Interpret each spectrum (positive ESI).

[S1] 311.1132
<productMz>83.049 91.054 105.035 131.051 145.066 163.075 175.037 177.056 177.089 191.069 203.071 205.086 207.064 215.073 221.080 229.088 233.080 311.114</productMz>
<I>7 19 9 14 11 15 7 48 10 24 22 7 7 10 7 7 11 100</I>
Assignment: The ion is C15H19O7+. A better scan would help confirm this. Elutes at 81 s.

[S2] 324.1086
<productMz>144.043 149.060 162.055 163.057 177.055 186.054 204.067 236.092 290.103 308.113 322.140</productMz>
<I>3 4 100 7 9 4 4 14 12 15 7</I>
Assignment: Best ion formula, uncertain: C15H18NO7+. A better scan would help confirm this. Elutes at 84 s.
Peaks:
- 162.055 C9H8NO2+ loss of C6H10O5
- 177.055 C10H9O3+ loss of C5H9NO4
- 236.092 C12H14NO4+ loss of C3H4O3

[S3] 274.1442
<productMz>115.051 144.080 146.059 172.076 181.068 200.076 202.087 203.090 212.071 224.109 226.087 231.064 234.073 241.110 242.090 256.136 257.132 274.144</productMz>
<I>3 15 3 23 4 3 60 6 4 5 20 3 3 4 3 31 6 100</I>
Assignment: The ion is C16H20NO3+. A better scan would help confirm this. Elutes at 96 s.
Candidates, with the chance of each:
- OC1CCC23CCN(Cc4cc5c(cc42)OCO5)C3C1 as [M+H]+, p=0.13
- Edulinine, COc1c(CC(O)C(C)(C)O)c(=O)n(C)c2ccccc12 as [M+H-H2O]+, p=0.11
- COc1c(C=CC(C)(C)O)c(=O)n(C)c2ccccc12 as [M+H]+, p=0.04
- C=C(C)C(O)Cc1c(OC)c2ccccc2n(C)c1=O as [M+H]+, p=0.03
- other, p=0.69
Peaks:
- 144.080 C10H10N+ loss of C6H10O3
- 172.076 C11H10NO+ loss of C5H10O2
- 202.087 C12H12NO2+ loss of C4H8O
- 212.071 C13H10NO2+ loss of C3H10O
- 226.087 C14H12NO2+ loss of C2H8O
- 274.144 C16H20NO3+ precursor

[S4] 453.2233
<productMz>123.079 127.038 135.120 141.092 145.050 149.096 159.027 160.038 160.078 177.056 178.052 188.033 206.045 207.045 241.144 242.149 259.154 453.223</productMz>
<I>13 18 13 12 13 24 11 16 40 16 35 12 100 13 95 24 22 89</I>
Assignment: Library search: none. Formula: undetermined. Small ions: 149.096 C10H13O+, 145.050 C6H9O4+. Elutes at 92 s.

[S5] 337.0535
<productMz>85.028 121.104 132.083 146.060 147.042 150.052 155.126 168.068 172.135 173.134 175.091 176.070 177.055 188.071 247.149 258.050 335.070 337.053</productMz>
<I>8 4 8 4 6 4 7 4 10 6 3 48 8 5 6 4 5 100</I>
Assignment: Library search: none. Formula: undetermined. Small ions: 85.028 C4H5O2+. Elutes at 90 s.

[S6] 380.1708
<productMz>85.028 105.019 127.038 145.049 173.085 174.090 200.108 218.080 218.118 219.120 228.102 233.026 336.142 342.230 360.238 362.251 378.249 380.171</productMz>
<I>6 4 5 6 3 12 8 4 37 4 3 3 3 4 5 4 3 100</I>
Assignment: Best ion formula, uncertain: C19H26NO7+. Elutes at 89 s.
Peaks:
- 85.028 C4H5O2+
- 105.019 C3H5O4+
- 145.049 C6H9O4+
- 200.108 C13H14NO+ loss of C6H12O6
- 218.118 C13H16NO2+ loss of C6H10O5
- 228.102 C14H14NO2+ loss of C5H12O5
- 380.171 C19H26NO7+ precursor

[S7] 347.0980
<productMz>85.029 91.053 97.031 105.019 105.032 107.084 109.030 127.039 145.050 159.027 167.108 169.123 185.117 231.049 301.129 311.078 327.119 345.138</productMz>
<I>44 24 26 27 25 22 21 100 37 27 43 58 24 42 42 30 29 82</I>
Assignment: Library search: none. Formula: undetermined. Mass differences fit 2 H2O to 311.078. Small ions: 127.039 C6H7O3+, 85.029 C4H5O2+. Elutes at 81 s.

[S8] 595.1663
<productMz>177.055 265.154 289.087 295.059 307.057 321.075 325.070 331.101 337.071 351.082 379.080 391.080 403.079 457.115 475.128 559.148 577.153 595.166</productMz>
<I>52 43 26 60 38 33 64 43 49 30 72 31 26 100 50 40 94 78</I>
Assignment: The ion is C27H31O15+. Elutes at 80 s.

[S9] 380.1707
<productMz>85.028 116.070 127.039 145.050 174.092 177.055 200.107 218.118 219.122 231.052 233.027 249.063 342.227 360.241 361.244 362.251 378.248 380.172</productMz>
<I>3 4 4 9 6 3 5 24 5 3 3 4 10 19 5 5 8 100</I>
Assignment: Ion C19H26NO7+, likely [M+H]+ of C19H25NO7; structure open. Elutes at 86 s.
Peaks:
- 85.028 C4H5O2+
- 116.070 C5H10NO2+
- 127.039 C6H7O3+
- 145.050 C6H9O4+
- 174.092 C11H12NO+
- 177.055 C10H9O3+
- 200.107 C13H14NO+ loss of C6H12O6
- 218.118 C13H16NO2+ loss of C6H10O5
- 249.063 C12H11NO5+•
- 380.172 C19H26NO7+ precursor

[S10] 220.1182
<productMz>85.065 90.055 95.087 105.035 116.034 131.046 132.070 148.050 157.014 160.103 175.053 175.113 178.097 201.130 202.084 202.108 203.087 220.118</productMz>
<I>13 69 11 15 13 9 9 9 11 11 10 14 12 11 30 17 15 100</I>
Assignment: Tentatively pantothenic acid, CC(C)(CO)C(O)C(=O)NCCC(=O)O (C9H17NO5, [M+H]+). Elutes at 75 s.

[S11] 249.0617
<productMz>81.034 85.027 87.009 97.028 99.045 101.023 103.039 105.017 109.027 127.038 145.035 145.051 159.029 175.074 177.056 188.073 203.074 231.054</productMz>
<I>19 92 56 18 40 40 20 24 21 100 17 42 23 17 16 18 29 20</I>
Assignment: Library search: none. Formula: undetermined. Mass differences fit C6H10O5 to 87.009. Small ions: 159.029 C6H7O5+, 145.051 C7H5N4+, 103.039 C4H7O3+, 101.023 C4H5O3+, 99.045 C5H7O2+, 81.034 C5H5O+. Elutes at 74 s.

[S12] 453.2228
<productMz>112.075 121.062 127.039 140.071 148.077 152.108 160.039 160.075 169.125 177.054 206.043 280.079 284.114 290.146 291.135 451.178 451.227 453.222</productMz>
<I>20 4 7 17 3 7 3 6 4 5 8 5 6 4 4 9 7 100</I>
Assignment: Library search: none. Formula: undetermined. Small ions: 140.071 C7H10NO2+. Elutes at 87 s.

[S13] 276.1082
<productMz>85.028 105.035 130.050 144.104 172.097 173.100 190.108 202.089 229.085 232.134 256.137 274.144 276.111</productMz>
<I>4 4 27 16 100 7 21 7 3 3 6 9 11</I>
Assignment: Ion C11H18NO7+, likely [M+H]+ of C11H17NO7; structure open. Class: Carboxylic acids and derivatives. A better scan would help confirm this. Elutes at 82 s.
Peaks:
- 85.028 C4H5O2+ loss of C7H13NO5
- 130.050 C5H8NO3+ loss of C6H10O4
- 172.097 C8H14NO3+ loss of C3H4O4
- 190.108 C8H16NO4+ loss of C3H2O3
- 276.111 C11H18NO7+ precursor

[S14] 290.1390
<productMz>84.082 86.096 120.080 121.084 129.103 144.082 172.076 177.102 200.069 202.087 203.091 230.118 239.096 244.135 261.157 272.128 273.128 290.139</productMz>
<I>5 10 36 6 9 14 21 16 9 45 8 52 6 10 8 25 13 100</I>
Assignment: Ion C16H20NO4+, likely [M+H]+ of C16H19NO4; structure open. A better scan would help confirm this. Elutes at 95 s.
Peaks:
- 86.096 C5H12N+
- 120.080 C8H10N+ loss of C8H10O4
- 144.082 C10H10N+ loss of C6H10O4
- 172.076 C11H10NO+ loss of C5H10O3
- 202.087 C12H12NO2+ loss of C4H8O2
- 230.118 C14H16NO2+ loss of C2H4O2
- 272.128 C16H18NO3+ loss of H2O
- 290.139 C16H20NO4+ precursor

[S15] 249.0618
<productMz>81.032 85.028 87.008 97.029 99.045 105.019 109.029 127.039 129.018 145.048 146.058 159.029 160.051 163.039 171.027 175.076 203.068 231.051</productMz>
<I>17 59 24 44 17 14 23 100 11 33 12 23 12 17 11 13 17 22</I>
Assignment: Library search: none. Formula: undetermined. Mass differences fit H2O to 231.051. Small ions: 127.039 C6H7O3+, 109.029 C6H5O2+, 105.019 C3H5O4+, 99.045 C5H7O2+, 87.008 C3H3O3+, 85.028 C4H5O2+. Elutes at 75 s.

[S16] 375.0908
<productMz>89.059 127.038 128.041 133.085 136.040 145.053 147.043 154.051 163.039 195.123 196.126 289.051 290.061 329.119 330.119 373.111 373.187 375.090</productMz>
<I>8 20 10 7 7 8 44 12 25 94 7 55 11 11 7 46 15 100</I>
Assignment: The ion is C13H20NaO11+. A better scan would help confirm this. Elutes at 72 s.

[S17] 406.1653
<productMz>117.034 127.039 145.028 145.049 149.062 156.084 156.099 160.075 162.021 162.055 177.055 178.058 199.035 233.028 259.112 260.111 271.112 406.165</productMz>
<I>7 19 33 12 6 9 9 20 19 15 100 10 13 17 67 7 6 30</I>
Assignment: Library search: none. Candidate ion formulas, none certain: C16H28N3O7S+, score 0.16. Small ions: 127.039 C6H7O3+. Elutes at 88 s.

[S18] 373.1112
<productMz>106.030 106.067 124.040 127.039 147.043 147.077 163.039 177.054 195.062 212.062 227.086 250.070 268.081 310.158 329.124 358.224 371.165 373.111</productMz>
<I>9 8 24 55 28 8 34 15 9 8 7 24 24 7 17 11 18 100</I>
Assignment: Best ion formula, uncertain: C14H22NaO10+. A better scan would help confirm this. Elutes at 79 s.

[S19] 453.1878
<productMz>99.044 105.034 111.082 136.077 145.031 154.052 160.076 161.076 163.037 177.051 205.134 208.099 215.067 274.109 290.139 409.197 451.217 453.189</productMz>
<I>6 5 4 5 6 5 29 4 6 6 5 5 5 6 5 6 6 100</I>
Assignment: Best ion formula, uncertain: C24H30NaO7+. A better scan would help confirm this. Elutes at 79 s.

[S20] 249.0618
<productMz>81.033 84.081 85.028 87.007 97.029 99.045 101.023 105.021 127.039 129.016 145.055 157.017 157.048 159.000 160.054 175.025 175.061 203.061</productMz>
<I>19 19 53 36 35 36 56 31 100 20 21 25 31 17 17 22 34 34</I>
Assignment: Best ion formula, uncertain: C10H9N4O4+. Elutes at 73 s.
Candidates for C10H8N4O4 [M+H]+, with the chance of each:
- Indigoidine, N=C1C=C(c2cc(N)c(=O)[nH]c2O)C(=O)NC1=O, p=0.38
- other, p=0.62
Peaks:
- 81.033 C5H5O+ loss of C5H4N4O3
- 85.028 C4H5O2+ loss of C6H4N4O2
- 87.007 C3H3O3+ loss of C7H6N4O
- 97.029 C5H5O2+ loss of C5H4N4O2
- 101.023 C4H5O3+ loss of C6H4N4O
- 127.039 C6H7O3+ loss of C4H2N4O
- 175.061 C8H7N4O+ loss of C2H2O3

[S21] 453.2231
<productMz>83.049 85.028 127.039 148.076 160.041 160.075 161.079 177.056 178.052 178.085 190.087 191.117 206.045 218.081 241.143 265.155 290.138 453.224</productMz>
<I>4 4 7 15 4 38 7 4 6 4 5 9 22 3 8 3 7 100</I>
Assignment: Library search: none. Formula: undetermined. Small ions: 127.039 C6H7O3+, 85.028 C4H5O2+, 83.049 C5H7O+. Elutes at 90 s.

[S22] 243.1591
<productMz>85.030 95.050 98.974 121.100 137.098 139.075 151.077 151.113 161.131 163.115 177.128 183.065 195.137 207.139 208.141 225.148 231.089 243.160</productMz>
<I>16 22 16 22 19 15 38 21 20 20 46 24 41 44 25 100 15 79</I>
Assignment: Best ion formula, uncertain: C13H23O4+. Elutes at 83 s.

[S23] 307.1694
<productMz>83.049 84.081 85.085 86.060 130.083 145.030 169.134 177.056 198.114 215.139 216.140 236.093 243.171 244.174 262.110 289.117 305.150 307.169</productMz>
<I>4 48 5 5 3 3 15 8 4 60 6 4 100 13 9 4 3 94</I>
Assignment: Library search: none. Candidate ion formulas, none certain: C13H27N2O4S+, score 0.27. Small ions: 169.134 C9H17N2O+, 84.081 C5H10N+. Elutes at 80 s.

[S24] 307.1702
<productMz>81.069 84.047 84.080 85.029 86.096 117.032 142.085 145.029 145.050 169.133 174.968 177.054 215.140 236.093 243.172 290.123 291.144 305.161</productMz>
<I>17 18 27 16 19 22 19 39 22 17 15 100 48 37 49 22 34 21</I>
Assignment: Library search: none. Formula: undetermined. Small ions: 145.050 C6H9O4+, 85.029 C4H5O2+, 84.080 C5H10N+. Elutes at 82 s.

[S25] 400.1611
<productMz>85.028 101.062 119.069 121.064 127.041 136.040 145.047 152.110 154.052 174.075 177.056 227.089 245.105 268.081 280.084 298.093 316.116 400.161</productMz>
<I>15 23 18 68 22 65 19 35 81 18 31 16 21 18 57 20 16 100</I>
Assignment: The ion is C18H26NO9+. A better scan would help confirm this. Elutes at 72 s.

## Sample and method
Sample origin: Citrus sinensis
MS platform: maXis 4G
Preparation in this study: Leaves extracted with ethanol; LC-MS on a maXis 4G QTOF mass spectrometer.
Extract: ethanol
Material: leaf
Method: maXis 4G LC-MS
Data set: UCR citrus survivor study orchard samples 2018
